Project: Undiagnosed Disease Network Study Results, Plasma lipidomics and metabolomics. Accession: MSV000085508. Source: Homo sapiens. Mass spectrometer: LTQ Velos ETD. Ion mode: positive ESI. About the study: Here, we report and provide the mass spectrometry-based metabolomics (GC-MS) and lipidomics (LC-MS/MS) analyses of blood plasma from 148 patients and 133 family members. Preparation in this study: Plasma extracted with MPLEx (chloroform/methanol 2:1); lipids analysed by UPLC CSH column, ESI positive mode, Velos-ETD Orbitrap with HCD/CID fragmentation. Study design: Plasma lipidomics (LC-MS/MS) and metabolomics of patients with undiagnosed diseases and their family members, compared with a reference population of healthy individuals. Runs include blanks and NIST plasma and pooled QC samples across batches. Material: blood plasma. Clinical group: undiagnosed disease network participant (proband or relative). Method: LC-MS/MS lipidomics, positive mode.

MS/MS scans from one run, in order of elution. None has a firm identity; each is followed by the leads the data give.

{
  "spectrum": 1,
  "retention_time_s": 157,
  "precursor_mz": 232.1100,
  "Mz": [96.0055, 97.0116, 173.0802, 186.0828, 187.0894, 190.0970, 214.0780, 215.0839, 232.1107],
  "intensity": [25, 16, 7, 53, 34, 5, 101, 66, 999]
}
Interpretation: Precursor loses NH3 to 215.0839, CH3NO to 187.0894. Formula: undetermined. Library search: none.

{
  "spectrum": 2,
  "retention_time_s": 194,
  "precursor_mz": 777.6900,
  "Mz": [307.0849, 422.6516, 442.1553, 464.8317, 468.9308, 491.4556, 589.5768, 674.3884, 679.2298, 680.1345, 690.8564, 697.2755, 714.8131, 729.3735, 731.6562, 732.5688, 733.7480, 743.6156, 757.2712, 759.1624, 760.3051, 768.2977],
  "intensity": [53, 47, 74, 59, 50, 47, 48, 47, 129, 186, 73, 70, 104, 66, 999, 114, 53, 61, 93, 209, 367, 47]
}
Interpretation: Best ion formula, uncertain: C47H94NaO6+. A better scan would help confirm this. Some main peaks are unassigned, so the spectrum may be mixed.

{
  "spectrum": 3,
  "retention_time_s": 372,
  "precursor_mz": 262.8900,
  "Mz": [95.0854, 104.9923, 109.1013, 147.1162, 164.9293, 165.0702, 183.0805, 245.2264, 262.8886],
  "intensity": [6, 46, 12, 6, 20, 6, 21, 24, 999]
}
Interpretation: Formula: undetermined. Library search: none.
